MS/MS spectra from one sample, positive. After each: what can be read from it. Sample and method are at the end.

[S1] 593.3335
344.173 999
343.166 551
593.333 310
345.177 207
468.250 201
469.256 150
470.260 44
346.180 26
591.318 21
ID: Likely formula C33H44N4O6 ([M+H]+, ion C33H45N4O6+). Confidence 0.74. RT 4.1 min.
Fragment ions: m/z 343.166 C19H23N2O4+; m/z 344.173 C19H24N2O4+•; m/z 468.250 C26H34N3O5+ (loss of C7H11NO); m/z 593.333 precursor
Structure candidates for C33H44N4O6 [M+H]+, most likely first: CCC1=C(C)C(Cc2[nH]c(C=C3N=C(CC4NC(=O)C(C)C4CC)C(C)=C3CCC(=O)O)c(CCC(=O)O)c2C)NC1=O (in silico) (0.16); not listed (0.84)

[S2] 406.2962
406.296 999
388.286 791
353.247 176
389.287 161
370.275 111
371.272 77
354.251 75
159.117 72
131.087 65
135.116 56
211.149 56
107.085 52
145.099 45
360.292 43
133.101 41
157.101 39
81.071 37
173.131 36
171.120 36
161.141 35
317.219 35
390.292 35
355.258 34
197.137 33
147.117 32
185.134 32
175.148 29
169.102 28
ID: Likely formula C24H39NO4 ([M+H]+, ion C24H40NO4+). This scan alone may not settle the call. Confidence 0.85. RT 4.1 min.
Fragment ions: m/z 81.071 C6H9+; m/z 107.085 C8H11+; m/z 147.117 C11H15+; m/z 159.117 C12H15+; m/z 185.134 C14H17+; m/z 211.149 C16H19+ (loss of C8H21NO4); m/z 360.292 C23H38NO2+ (loss of CH2O2); m/z 370.275 C24H36NO2+ (loss of 2 H2O); m/z 388.286 C24H38NO3+ (loss of H2O); m/z 406.296 precursor
Structure candidates for C24H39NO4 [M+H]+, most likely first: CC(CCC(=O)O)C1CCC2C3NC(=O)CC4CC(O)CCC4(C)C3CCC12C (0.41); CC(CCC(=O)O)C1CCC2C3C(=NO)CC4CC(O)CCC4(C)C3CCC12C (0.09); CC(CCC(=O)O)C1CCC2C1(C)CCC1C3(C)CCC(O)CC3CC(=O)C12N (0.06); CC(CCC(=O)O)C1(N)CCC2C3C(=O)CC4CC(O)CCC4(C)C3CCC21C (0.05); not listed (0.39)

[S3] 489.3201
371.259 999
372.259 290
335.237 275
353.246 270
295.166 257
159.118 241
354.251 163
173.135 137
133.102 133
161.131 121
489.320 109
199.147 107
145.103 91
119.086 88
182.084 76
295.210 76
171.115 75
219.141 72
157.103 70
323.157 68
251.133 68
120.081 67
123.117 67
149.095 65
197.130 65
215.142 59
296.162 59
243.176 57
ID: Low-mass fragments fit 159.118 C12H15+, 133.102 C10H13+, 123.117 C9H15+, 120.081 C8H10N+, 119.086 C9H11+. No formula scored well. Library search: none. RT 4.5 min.

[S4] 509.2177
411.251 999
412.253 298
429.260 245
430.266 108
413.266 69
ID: Precursor loses SO3 to 429.260. Formula candidates: C21H37N2O10S+ (67% of fragment height). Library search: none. RT 4.5 min.

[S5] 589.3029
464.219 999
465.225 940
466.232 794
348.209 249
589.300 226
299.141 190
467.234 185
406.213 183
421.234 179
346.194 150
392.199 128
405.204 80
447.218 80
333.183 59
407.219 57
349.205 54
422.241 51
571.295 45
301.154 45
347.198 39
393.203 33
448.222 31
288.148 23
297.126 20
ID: Likely formula C33H40N4O6 ([M+H]+, ion C33H41N4O6+). Confidence 0.87. RT 4.6 min.
Fragment ions: m/z 299.141 C17H19N2O3+; m/z 333.183 C18H25N2O4+; m/z 346.194 C22H24N3O+; m/z 348.209 C22H26N3O+; m/z 392.199 C23H26N3O3+ (loss of C10H15NO3); m/z 405.204 C21H29N2O6+ (loss of C12H12N2); m/z 406.213 C24H28N3O3+ (loss of C9H13NO3); m/z 421.234 C22H33N2O6+ (loss of C11H8N2); m/z 447.218 C28H31O5+ (loss of C5H10N4O); m/z 464.219 C26H30N3O5+ (loss of C7H11NO); m/z 571.295 C33H39N4O5+ (loss of H2O); m/z 589.300 precursor
Structure candidates for C33H40N4O6 [M+H]+, most likely first: CC=C1C(=CC2=NC(=Cc3[nH]c(CC4NC(=O)C(CC)=C4C)c(C)c3CCC(=O)O)C(CCC(=O)O)=C2C)NC(=O)C1C (in silico) (0.13); not listed (0.87)

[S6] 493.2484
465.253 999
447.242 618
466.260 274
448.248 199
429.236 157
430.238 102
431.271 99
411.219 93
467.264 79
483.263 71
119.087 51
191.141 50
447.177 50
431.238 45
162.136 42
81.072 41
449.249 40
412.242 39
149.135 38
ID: Precursor loses CO to 465.253. Low-mass fragments fit 119.087 C9H11+. No formula scored well. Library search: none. RT 4.9 min.

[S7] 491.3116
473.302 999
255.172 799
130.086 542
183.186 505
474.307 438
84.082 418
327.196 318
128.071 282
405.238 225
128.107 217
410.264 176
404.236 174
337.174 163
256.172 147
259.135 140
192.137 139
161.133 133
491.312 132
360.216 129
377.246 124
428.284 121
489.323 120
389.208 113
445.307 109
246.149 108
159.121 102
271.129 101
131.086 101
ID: Tentative composition C27H43N2O6+. This scan alone may not settle the call. Confidence 0.73. RT 4.9 min.
Fragment ions: m/z 128.071 C6H10NO2+; m/z 128.107 C7H14NO+; m/z 130.086 C6H12NO2+; m/z 131.086 C10H11+; m/z 161.133 C12H17+; m/z 183.186 C11H23N2+; m/z 246.149 C15H20NO2+; m/z 255.172 C13H23N2O3+; m/z 259.135 C16H19O3+; m/z 271.129 C12H19N2O5+; m/z 327.196 C21H27O3+ (loss of C6H16N2O3); m/z 377.246 C21H33N2O4+ (loss of C6H10O2); m/z 389.208 C21H29N2O5+ (loss of C6H14O); m/z 404.236 C27H32O3+•; m/z 405.238 C22H33N2O5+ (loss of C5H10O); m/z 445.307 C26H41N2O4+ (loss of CH2O2); m/z 473.302 C27H41N2O5+ (loss of H2O); m/z 491.312 precursor

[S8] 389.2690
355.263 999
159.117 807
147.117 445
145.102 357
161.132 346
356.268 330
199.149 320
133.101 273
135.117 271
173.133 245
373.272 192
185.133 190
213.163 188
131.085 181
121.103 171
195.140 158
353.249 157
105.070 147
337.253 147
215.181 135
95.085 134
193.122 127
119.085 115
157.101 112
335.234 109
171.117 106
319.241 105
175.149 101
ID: Composition C24H37O4+; not identified further. Confidence 1.00. RT 4.9 min.
Fragment ions: m/z 95.085 C7H11+; m/z 105.070 C8H9+; m/z 119.085 C9H11+; m/z 131.085 C10H11+; m/z 133.101 C10H13+; m/z 135.117 C10H15+; m/z 145.102 C11H13+; m/z 147.117 C11H15+; m/z 157.101 C12H13+; m/z 159.117 C12H15+; m/z 171.117 C13H15+; m/z 173.133 C13H17+; m/z 175.149 C13H19+; m/z 185.133 C14H17+; m/z 193.122 C12H17O2+ (loss of C12H20O2); m/z 199.149 C15H19+ (loss of C9H18O4); m/z 215.181 C16H23+ (loss of C8H14O4); m/z 353.249 C24H33O2+ (loss of 2 H2O)

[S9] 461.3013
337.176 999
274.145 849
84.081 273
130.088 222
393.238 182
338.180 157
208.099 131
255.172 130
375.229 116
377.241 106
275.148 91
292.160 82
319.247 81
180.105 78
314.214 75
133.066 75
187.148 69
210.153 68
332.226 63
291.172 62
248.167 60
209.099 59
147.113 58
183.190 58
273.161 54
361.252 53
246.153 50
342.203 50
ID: Low-mass fragments fit 147.113 C6H15N2O2+, 84.081 C5H10N+. Commonly read as 84.081 (lysine or pipecolate immonium), though other structures fit. No formula scored well. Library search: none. RT 5.0 min.

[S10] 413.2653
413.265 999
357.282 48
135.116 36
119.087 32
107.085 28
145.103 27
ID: Tentative composition C24H38NaO4+. This scan alone may not settle the call. Confidence 0.78. RT 5.4 min.
Fragment ions: m/z 107.085 C8H11+; m/z 119.087 C9H11+; m/z 413.265 precursor
Structure candidates for C24H38O4 [M+Na]+, most likely first: Apocholic acid, CC(CCC(=O)O)C1CCC2=C3CCC4CC(O)CCC4(C)C3CC(O)C21C (0.23); not listed (0.77)

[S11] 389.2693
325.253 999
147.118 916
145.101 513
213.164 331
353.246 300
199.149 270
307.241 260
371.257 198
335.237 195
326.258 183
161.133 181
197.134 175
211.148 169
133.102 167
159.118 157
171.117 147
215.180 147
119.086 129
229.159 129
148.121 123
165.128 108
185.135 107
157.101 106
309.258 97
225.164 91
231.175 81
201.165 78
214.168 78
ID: [M+H]+ of C24H36O4; best candidate, uncertain: 3,12-Diketocholanic acid, CC(CCC(=O)O)C1CCC2C3CCC4CC(=O)CCC4(C)C3CC(=O)C12C. Confidence 0.69. RT 5.7 min.
Fragment ions: m/z 119.086 C9H11+; m/z 133.102 C10H13+; m/z 145.101 C11H13+; m/z 147.118 C11H15+; m/z 157.101 C12H13+; m/z 161.133 C12H17+; m/z 165.128 C11H17O+; m/z 171.117 C13H15+; m/z 199.149 C15H19+ (loss of C9H18O4); m/z 201.165 C15H21+ (loss of C9H16O4); m/z 213.164 C16H21+ (loss of C8H16O4); m/z 215.180 C16H23+ (loss of C8H14O4); m/z 225.164 C17H21+ (loss of C7H16O4); m/z 229.159 C16H21O+ (loss of C8H16O3); m/z 231.175 C16H23O+ (loss of C8H14O3); m/z 309.258 C23H33+ (loss of CH4O4); m/z 325.253 C23H33O+ (loss of CH2O2 + H2O); m/z 335.237 C24H31O+ (loss of 3 H2O)
Structure candidates for C24H36O4 [M+H]+, most likely first: 3,12-Diketocholanic acid, CC(CCC(=O)O)C1CCC2C3CCC4CC(=O)CCC4(C)C3CC(=O)C12C (0.69); 7,12-Dioxo-5beta-cholan-24-oic acid, CC(CCC(=O)O)C1CCC2C3C(=O)CC4CCCCC4(C)C3CC(=O)C12C (0.03); not listed (0.28)

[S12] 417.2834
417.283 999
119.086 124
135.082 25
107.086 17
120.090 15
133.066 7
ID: Tentative composition C20H42NaO7+. This ion alone may not settle the call. Confidence 0.68. RT 5.8 min.
Fragment ions: m/z 107.086 C8H11+; m/z 119.086 C9H11+; m/z 135.082 C9H11O+; m/z 417.283 precursor

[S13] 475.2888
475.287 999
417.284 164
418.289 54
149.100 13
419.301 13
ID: Likely formula C22H44O9 ([M+Na]+, ion C22H44NaO9+). This scan alone may not settle the call. Confidence 0.76. RT 5.9 min.
Fragment ions: m/z 417.284 C20H42NaO7+ (loss of C2H2O2); m/z 475.287 precursor
Structure candidates for C22H44O9 [M+Na]+, most likely first: CCCCCCCCOCCOCCOCCOCCOCCOCCOCC(=O)O (0.33); not listed (0.67)

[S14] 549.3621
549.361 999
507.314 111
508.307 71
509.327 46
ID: Composition C26H54NaO10+; not identified further. This ion alone may not settle the call. RT 5.9 min.

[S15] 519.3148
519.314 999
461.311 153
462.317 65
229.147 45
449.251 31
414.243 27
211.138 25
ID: [M+Na]+ of C24H48O10; best candidate, uncertain: CCCCCCCCOCCOCCOCCOCCOCCOCCOCCOCC(=O)O. This scan alone may not settle the call. Confidence 0.54. RT 5.9 min.
Structure candidates for C24H48O10 [M+Na]+, most likely first: CCCCCCCCOCCOCCOCCOCCOCCOCCOCCOCC(=O)O (0.54); not listed (0.46)

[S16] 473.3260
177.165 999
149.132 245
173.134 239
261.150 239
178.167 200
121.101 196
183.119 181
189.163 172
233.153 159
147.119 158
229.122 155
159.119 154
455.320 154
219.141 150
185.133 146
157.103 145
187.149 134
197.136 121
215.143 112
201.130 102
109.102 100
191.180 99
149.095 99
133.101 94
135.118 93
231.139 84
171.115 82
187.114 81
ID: Likely formula C29H44O5 ([M+H]+, ion C29H45O5+). This scan alone may not settle the call. Confidence 0.83. RT 6.0 min.
Fragment ions: m/z 109.102 C8H13+; m/z 121.101 C9H13+; m/z 133.101 C10H13+; m/z 135.118 C10H15+; m/z 149.132 C11H17+; m/z 173.134 C13H17+; m/z 177.165 C13H21+; m/z 185.133 C14H17+; m/z 187.149 C14H19+; m/z 191.180 C14H23+; m/z 229.122 C15H17O2+; m/z 231.139 C15H19O2+; m/z 261.150 C16H21O3+

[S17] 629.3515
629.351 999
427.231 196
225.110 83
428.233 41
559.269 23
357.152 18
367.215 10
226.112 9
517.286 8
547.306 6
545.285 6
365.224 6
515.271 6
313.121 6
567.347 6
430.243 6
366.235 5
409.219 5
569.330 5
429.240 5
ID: Tentative composition C30H54NaO12+. Confidence 0.76. RT 6.0 min.
Fragment ions: m/z 225.110 C10H18NaO4+; m/z 357.152 C15H26NaO8+; m/z 427.231 C20H36NaO8+; m/z 629.351 precursor

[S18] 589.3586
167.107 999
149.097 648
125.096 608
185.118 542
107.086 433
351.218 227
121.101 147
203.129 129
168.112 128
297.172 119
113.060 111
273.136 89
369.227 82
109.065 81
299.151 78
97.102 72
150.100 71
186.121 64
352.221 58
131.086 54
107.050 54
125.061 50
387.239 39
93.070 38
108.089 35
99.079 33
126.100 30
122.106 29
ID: Tentative composition C30H53O11+. The call may need more than this one scan. Confidence 0.56. RT 6.0 min.
Fragment ions: m/z 97.102 C7H13+; m/z 107.050 C7H7O+; m/z 107.086 C8H11+; m/z 109.065 C7H9O+; m/z 113.060 C6H9O2+; m/z 121.101 C9H13+; m/z 125.061 C7H9O2+; m/z 125.096 C8H13O+; m/z 131.086 C10H11+; m/z 149.097 C10H13O+; m/z 167.107 C10H15O2+; m/z 185.118 C10H17O3+; m/z 203.129 C10H19O4+; m/z 299.151 C15H23O6+; m/z 351.218 C20H31O5+

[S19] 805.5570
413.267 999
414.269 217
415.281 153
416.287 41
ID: Likely formula C48H78O8 ([M+Na]+, ion C48H78NaO8+). This ion alone may not settle the call. Confidence 0.71. RT 6.0 min.
Fragment ions: m/z 413.267 C24H38NaO4+

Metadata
Organism or sample type: Mus musculus
Acquired on: maXis
Treatment: control (no stimulation)
Genotype: TH-Cre
Material: fecal pellet
Time: post-injection day 5
Latitude and longitude as deposited: 34.15 N, 118.14 W
Extract: 50% methanol
Method: C18 UHPLC maXis positive
Study: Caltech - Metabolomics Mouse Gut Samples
